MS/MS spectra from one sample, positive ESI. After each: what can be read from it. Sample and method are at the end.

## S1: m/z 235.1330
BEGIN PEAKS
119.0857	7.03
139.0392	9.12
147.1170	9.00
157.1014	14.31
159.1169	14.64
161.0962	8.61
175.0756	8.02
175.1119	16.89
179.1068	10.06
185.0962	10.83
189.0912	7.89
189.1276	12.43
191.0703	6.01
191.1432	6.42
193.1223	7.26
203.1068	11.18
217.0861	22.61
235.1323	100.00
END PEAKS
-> Ion C14H19O3+, likely [M+H]+ of C14H18O3; structure open. Class: Pyrans. Confidence 0.90. Eluted at 8.0 min.
Assigned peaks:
- 119.0857 = C9H11+
- 139.0392 = C7H7O3+ (loss of C7H12)
- 147.1170 = C11H15+ (loss of C3H4O3)
- 157.1014 = C12H13+ (loss of C2H6O3)
- 159.1169 = C12H15+ (loss of C2H4O3)
- 161.0962 = C11H13O+ (loss of C3H6O2)
- 175.0756 = C11H11O2+ (loss of C3H8O)
- 175.1119 = C12H15O+ (loss of C2H4O2)
- 179.1068 = C11H15O2+ (loss of C3H4O)
- 185.0962 = C13H13O+ (loss of CH6O2)
- 189.0912 = C12H13O2+ (loss of C2H6O)
- 189.1276 = C13H17O+ (loss of CH2O2)
- 191.0703 = C11H11O3+ (loss of C3H8)
- 191.1432 = C13H19O+ (loss of CO2)
- 193.1223 = C12H17O2+ (loss of C2H2O)
- 203.1068 = C13H15O2+ (loss of CH4O)
- 235.1323 = precursor
Candidates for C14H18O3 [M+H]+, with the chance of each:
- Phomenin B, CC=C(C)C=C(C)c1cc(OC)c(C)c(=O)o1, p=28%
- CC=C(C)C=C(C)c1oc(=O)cc(OC)c1C, p=14%
- CCC=C(C)C=Cc1cc(OC)c(C)c(=O)o1, p=4%
- none of these, p=54%

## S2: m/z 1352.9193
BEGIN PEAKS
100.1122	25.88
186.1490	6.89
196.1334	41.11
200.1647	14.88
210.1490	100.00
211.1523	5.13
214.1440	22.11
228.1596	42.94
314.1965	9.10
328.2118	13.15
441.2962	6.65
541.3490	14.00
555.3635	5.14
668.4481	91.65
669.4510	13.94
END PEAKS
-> [2M+NH4]+ of C35H61N3O9; a weak lead is CCC(C)C1C(=O)OC(C(C)C)C(=O)N(C)C(CC(C)C)C(=O)OC(C(C)C)C(=O)N(C)C(C(C)C)C(=O)OC(C(C)C)C(=O)N1C or something close to it. Class: Peptidomimetics. Another ion of the same compound would help confirm this. Confidence 0.52. Eluted at 7.9 min.
Assigned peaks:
- 100.1122 = C6H14N+
- 186.1490 = C10H20NO2+
- 196.1334 = C11H18NO2+
- 200.1647 = C11H22NO2+
- 210.1490 = C12H20NO2+
- 214.1440 = C11H20NO3+
- 228.1596 = C12H22NO3+
- 314.1965 = C16H28NO5+
- 328.2118 = C17H30NO5+

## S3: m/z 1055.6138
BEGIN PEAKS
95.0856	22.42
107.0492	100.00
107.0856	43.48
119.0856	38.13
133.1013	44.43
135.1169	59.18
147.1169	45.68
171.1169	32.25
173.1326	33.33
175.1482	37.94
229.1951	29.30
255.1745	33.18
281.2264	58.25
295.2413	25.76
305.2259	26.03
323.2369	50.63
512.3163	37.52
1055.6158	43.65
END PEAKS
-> Best ion formula, uncertain: C68H83N2O8+. Another ion of the same compound would help confirm this. Confidence 0.84. Eluted at 8.0 min.
Assigned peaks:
- 95.0856 = C7H11+
- 107.0492 = C7H7O+
- 107.0856 = C8H11+
- 119.0856 = C9H11+
- 133.1013 = C10H13+
- 135.1169 = C10H15+
- 147.1169 = C11H15+
- 171.1169 = C13H15+
- 173.1326 = C13H17+
- 175.1482 = C13H19+
- 229.1951 = C17H25+
- 255.1745 = C18H23O+
- 281.2264 = C21H29+
- 295.2413 = C22H31+
- 305.2259 = C23H29+
- 323.2369 = C23H31O+
- 512.3163 = C34H42NO3+
- 1055.6158 = precursor

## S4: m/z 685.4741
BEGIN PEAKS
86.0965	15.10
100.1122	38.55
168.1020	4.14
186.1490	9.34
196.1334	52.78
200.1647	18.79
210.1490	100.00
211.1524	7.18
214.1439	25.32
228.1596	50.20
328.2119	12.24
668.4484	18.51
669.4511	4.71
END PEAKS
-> Ion C35H65N4O9+, likely [M+NH4]+ of C35H61N3O9; structure open. Class: Peptidomimetics. Confidence 1.00. Eluted at 7.7 min.
Assigned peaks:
- 86.0965 = C5H12N+
- 100.1122 = C6H14N+
- 168.1020 = C9H14NO2+
- 186.1490 = C10H20NO2+
- 196.1334 = C11H18NO2+
- 200.1647 = C11H22NO2+
- 210.1490 = C12H20NO2+
- 214.1439 = C11H20NO3+
- 228.1596 = C12H22NO3+
- 328.2119 = C17H30NO5+
- 668.4484 = C35H62N3O9+ (loss of NH3)
Candidates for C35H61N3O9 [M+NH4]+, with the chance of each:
- Enniatin A1, CCC(C)C1C(=O)OC(C(C)C)C(=O)N(C)C(C(C)CC)C(=O)OC(C(C)C)C(=O)N(C)C(C(C)C)C(=O)OC(C(C)C)C(=O)N1C, p=10%
- CCC(C)C1C(=O)OC(C(C)C)C(=O)N(C)C(CC(C)C)C(=O)OC(C(C)C)C(=O)N(C)C(C(C)C)C(=O)OC(C(C)C)C(=O)N1C, p=3%
- none of these, p=87%

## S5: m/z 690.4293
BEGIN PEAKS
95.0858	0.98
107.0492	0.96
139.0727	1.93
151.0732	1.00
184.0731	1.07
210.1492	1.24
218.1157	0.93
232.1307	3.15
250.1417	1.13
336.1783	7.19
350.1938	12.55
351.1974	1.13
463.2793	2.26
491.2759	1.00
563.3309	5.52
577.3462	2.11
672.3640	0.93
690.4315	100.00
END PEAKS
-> Ion C35H61N3NaO9+, likely [M+Na]+ of C35H61N3O9; structure open. Confidence 0.88. Eluted at 7.7 min.
Assigned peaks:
- 95.0858 = C7H11+
- 107.0492 = C7H7O+
- 139.0727 = C6H12NaO2+
- 151.0732 = C7H12NaO2+
- 184.0731 = C10H11NNaO+
- 210.1492 = C12H20NO2+
- 218.1157 = C11H17NNaO2+
- 232.1307 = C12H19NNaO2+
- 250.1417 = C12H21NNaO3+
- 336.1783 = C16H27NNaO5+
- 350.1938 = C17H29NNaO5+
- 491.2759 = C26H39N2O7+
- 563.3309 = C28H48N2NaO8+
- 577.3462 = C29H50N2NaO8+
- 690.4315 = precursor
Candidates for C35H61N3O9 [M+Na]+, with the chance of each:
- Enniatin A1, CCC(C)C1C(=O)OC(C(C)C)C(=O)N(C)C(C(C)CC)C(=O)OC(C(C)C)C(=O)N(C)C(C(C)C)C(=O)OC(C(C)C)C(=O)N1C, p=33%
- CCC(C)C1OC(=O)C(C(C)C)N(C)C(=O)C(C(C)C)OC(=O)C(CC(C)C)N(C)C(=O)C(C(C)C)OC(=O)C(C(C)C)N(C)C1=O, p=8%
- CCC(C)C1C(=O)OC(C(C)C)C(=O)N(C)C(CC(C)C)C(=O)OC(C(C)C)C(=O)N(C)C(C(C)C)C(=O)OC(C(C)C)C(=O)N1C, p=6%
- Enniatin E, CCC(C)C1C(=O)OC(C(C)C)C(=O)N(C)C(C(C)C)C(=O)OC(C(C)C)C(=O)N(C)C(CC(C)C)C(=O)OC(C(C)C)C(=O)N1C, p=5%
- none of these, p=48%

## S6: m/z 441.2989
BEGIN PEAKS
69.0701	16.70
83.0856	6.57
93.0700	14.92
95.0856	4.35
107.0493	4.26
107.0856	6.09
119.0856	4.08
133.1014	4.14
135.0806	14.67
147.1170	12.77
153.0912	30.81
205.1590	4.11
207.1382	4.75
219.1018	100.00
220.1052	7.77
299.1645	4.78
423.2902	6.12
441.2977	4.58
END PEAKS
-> Best ion formula, uncertain: C28H41O4+. Confidence 0.87. Eluted at 7.8 min.
Assigned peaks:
- 69.0701 = C5H9+
- 83.0856 = C6H11+
- 93.0700 = C7H9+
- 95.0856 = C7H11+
- 107.0493 = C7H7O+
- 107.0856 = C8H11+
- 119.0856 = C9H11+
- 133.1014 = C10H13+
- 135.0806 = C9H11O+
- 147.1170 = C11H15+
- 153.0912 = C9H13O2+
- 205.1590 = C14H21O+
- 207.1382 = C13H19O2+
- 219.1018 = C13H15O3+
- 299.1645 = C19H23O3+
- 423.2902 = C28H39O3+ (loss of H2O)
- 441.2977 = precursor

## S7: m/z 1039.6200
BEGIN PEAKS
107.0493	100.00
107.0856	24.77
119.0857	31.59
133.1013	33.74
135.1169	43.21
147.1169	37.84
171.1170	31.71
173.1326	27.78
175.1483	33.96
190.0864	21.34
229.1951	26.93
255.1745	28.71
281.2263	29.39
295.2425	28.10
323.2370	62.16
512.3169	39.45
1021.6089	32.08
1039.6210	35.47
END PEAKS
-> Neutral losses: H2O to 1021.6089. By mass alone: 173.1326 C13H17+, 171.1170 C13H15+, 147.1169 C11H15+, 135.1169 C10H15+, 133.1013 C10H13+, 119.0857 C9H11+, 107.0856 C8H11+, 107.0493 C7H7O+. No confident formula. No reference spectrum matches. Eluted at 7.8 min.

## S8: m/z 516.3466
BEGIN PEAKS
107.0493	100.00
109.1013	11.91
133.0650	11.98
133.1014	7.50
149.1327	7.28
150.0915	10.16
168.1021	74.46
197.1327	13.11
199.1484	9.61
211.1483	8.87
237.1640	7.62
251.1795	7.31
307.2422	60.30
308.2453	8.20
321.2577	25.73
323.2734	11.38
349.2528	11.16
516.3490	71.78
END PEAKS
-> Tentative formulas, best first: C34H46NO3+, score 0.58. Assuming C34H46NO3+: peaks explained: 349.2528 C25H33O+, 323.2734 C24H35+, 321.2577 C24H33+, 307.2422 C23H31+, 251.1795 C19H23+, 237.1640 C18H21+, 211.1483 C16H19+, 199.1484 C15H19+, 197.1327 C15H17+, 168.1021 C9H14NO2+, 150.0915 C9H12NO+, 149.1327 C11H17+, 133.1014 C10H13+, 133.0650 C9H9O+, 109.1013 C8H13+, 107.0493 C7H7O+. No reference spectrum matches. Eluted at 7.9 min.

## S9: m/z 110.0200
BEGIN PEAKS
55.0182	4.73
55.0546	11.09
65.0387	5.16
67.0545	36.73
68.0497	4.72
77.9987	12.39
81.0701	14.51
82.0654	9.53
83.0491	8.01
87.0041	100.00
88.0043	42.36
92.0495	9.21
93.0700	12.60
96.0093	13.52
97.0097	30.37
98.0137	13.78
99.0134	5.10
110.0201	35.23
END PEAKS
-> Likely magnesium adduct ion: MgC2H4N3O+. A better scan would help confirm this. Confidence 0.89. Eluted at 7.8 min.

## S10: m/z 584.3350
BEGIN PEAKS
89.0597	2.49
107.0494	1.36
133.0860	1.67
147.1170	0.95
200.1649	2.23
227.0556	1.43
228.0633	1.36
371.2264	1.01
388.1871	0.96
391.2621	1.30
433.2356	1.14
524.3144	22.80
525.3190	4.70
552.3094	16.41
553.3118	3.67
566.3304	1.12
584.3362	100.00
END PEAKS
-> Neutral losses: CH4O to 552.3094, C2H4O2 to 524.3144. By mass alone: 133.0860 C6H13O3+, 107.0494 C7H7O+, 89.0597 C4H9O2+. No confident formula. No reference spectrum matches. Eluted at 7.9 min.

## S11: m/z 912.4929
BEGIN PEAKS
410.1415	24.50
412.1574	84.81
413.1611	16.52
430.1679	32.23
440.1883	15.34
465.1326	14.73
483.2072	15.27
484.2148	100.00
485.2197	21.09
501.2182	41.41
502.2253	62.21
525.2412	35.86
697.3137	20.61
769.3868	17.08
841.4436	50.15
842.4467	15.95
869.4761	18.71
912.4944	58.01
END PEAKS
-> No confident formula. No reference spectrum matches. Eluted at 7.9 min.

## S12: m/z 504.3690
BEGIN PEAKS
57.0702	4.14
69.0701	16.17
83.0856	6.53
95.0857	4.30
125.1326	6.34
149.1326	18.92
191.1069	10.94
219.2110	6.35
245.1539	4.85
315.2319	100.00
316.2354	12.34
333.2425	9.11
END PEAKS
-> Ion C30H50NO5+, likely [M+NH4]+ of C30H46O5; structure open. Confidence 0.89. Eluted at 7.9 min.
Assigned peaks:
- 57.0702 = C4H9+
- 69.0701 = C5H9+
- 83.0856 = C6H11+
- 95.0857 = C7H11+
- 125.1326 = C9H17+
- 149.1326 = C11H17+
- 191.1069 = C12H15O2+
- 219.2110 = C16H27+
- 245.1539 = C16H21O2+
- 315.2319 = C21H31O2+
- 333.2425 = C21H33O3+

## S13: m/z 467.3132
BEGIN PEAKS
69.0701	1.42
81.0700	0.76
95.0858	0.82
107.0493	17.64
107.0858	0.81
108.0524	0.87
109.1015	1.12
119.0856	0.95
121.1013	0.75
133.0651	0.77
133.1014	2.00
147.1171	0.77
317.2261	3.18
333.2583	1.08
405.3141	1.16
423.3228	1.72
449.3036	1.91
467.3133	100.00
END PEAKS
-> Ion C28H44NaO4+, likely [M+Na]+ of C28H44O4; structure open. A better scan would help confirm this. Confidence 0.75. Eluted at 7.7 min.
Assigned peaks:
- 69.0701 = C5H9+
- 81.0700 = C6H9+
- 95.0858 = C7H11+
- 107.0493 = C7H7O+
- 107.0858 = C8H11+
- 109.1015 = C8H13+
- 119.0856 = C9H11+
- 133.0651 = C9H9O+
- 133.1014 = C10H13+
- 147.1171 = C11H15+
- 333.2583 = C25H33+
- 405.3141 = C27H42NaO+ (loss of CH2O3)
- 423.3228 = C27H44NaO2+ (loss of CO2)
- 449.3036 = C28H42NaO3+ (loss of H2O)
- 467.3133 = precursor

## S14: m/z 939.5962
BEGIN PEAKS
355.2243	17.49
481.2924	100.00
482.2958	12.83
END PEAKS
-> Ion C56H84NaO10+, likely [2M+Na]+ of C28H42O5; structure open. Class: Prenol lipids. Another ion of the same compound would help confirm this. Confidence 0.78. Eluted at 7.9 min.
Assigned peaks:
- 355.2243 = C21H32NaO3+
- 481.2924 = C28H42NaO5+

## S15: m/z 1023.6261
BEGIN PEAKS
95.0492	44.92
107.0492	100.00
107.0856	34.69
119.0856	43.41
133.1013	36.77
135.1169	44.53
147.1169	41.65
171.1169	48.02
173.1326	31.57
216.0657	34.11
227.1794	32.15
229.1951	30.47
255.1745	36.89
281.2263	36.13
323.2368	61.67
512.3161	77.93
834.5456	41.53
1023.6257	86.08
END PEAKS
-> Best ion formula, uncertain: C68H83N2O6+. Another ion of the same compound would help confirm this. Confidence 0.66. Eluted at 7.8 min.
Assigned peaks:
- 95.0492 = C6H7O+
- 107.0492 = C7H7O+
- 107.0856 = C8H11+
- 119.0856 = C9H11+
- 133.1013 = C10H13+
- 135.1169 = C10H15+
- 147.1169 = C11H15+
- 171.1169 = C13H15+
- 173.1326 = C13H17+
- 216.0657 = C12H10NO3+
- 227.1794 = C17H23+
- 229.1951 = C17H25+
- 255.1745 = C18H23O+
- 281.2263 = C21H29+
- 323.2368 = C23H31O+
- 512.3161 = C34H42NO3+
- 834.5456 = C57H72NO4+
- 1023.6257 = precursor

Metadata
Organism: Alternaria
Mass spectrometer: Q Exactive
Extract: ethyl acetate
Method: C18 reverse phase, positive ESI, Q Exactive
Time: 3 weeks
Material: fungal culture extract
Project: Chemical and Genetic Fungal Diversity
